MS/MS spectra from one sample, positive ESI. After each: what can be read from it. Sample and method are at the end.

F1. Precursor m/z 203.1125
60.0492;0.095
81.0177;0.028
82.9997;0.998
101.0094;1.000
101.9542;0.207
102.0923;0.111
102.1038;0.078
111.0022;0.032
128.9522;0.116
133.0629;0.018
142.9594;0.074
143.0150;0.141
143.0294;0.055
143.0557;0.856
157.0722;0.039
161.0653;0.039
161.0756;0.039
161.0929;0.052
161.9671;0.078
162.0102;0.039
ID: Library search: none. No formula scored well. Low-mass fragments fit 102.1038 C4H12N3+. Retention 0.1 min.

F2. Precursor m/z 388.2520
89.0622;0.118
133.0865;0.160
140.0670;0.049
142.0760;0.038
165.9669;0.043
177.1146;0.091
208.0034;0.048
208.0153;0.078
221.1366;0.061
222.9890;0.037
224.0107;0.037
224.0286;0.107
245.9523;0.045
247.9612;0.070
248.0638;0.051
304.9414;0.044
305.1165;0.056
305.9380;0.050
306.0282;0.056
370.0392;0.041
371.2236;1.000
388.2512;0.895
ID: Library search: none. Formula candidates: C20H38NO4S+ (score 0.16, explains 38%). Low-mass fragments fit 133.0865 C6H13O3+. Retention 0.3 min.

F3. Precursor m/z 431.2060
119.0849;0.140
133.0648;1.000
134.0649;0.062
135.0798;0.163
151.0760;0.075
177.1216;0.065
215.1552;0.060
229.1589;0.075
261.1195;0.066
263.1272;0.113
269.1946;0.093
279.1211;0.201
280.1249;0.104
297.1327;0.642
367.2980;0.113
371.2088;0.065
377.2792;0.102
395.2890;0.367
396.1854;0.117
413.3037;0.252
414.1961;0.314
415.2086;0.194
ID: Tentative composition C24H31O7+. A better scan would help confirm this. Retention 0.7 min.
Peak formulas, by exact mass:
297.1327: C15H21O6+
280.1249: C22H16+•
263.1272: C15H19O4+
229.1589: C16H21O+
151.0760: C9H11O2+
135.0798: C9H11O+
133.0648: C9H9O+
119.0849: C9H11+

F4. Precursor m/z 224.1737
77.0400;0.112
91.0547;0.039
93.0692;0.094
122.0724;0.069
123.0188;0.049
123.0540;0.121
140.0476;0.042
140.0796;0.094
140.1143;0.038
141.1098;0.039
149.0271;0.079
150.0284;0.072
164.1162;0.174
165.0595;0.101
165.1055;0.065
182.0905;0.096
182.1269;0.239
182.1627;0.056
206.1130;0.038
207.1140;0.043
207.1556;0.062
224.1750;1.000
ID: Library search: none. No formula scored well. Retention 0.1 min.

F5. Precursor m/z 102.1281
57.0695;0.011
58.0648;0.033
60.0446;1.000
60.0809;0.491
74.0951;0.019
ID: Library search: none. No formula scored well. Precursor loses C3H6 to 60.0809. Low-mass fragments fit 60.0809 C3H10N+. Retention 0.1 min.

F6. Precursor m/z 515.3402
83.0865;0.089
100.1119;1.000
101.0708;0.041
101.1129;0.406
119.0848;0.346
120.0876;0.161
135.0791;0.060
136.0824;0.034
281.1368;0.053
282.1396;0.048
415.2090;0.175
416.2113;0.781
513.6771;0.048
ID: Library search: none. No formula scored well. Low-mass fragments fit 100.1119 C6H14N+, 83.0865 C6H11+. Retention 0.6 min.

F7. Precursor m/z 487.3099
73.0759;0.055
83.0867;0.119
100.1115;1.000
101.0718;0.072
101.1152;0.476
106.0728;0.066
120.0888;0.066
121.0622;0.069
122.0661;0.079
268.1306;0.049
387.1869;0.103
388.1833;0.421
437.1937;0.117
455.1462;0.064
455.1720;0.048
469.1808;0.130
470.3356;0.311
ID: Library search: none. No formula scored well. Low-mass fragments fit 101.0718 C4H9N2O+, 100.1115 C6H14N+, 83.0867 C6H11+, 73.0759 C3H9N2+. Retention 0.5 min.

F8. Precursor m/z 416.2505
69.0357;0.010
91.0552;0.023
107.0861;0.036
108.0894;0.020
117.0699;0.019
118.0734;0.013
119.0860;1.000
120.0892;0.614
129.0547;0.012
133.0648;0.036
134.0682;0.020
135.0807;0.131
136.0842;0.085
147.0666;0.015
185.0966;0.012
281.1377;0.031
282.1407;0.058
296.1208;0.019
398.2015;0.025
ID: Tentative composition C23H34N3O4+. This spectrum alone may not be enough to confirm it. Retention 0.7 min.
Peak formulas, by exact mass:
135.0807: C9H11O+
119.0860: C9H11+
Ranked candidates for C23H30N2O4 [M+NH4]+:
CC(C)COC(=O)Nc1ccc(Cc2ccc(NC(=O)OCC(C)C)cc2)cc1 (5%)
CC(C)(C)OC(=O)Nc1ccc(Cc2ccc(NC(=O)OC(C)(C)C)cc2)cc1 (5%)
CCC(C)OC(=O)Nc1ccc(Cc2ccc(NC(=O)OC(C)CC)cc2)cc1 (3%)
CCCCOC(=O)Nc1ccc(Cc2ccc(NC(=O)OCCCC)cc2)cc1 (3%)
not listed (84%)

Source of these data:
Organism: Rattus norvegicus
Study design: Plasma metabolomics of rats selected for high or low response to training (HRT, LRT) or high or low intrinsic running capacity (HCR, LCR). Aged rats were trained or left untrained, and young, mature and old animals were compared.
Strain: low responder to training (LRT)
Time: 106 week of age
Method: RP LC-QTOF
Treatment: untrained control
Sex: Female
Material: plasma
Title: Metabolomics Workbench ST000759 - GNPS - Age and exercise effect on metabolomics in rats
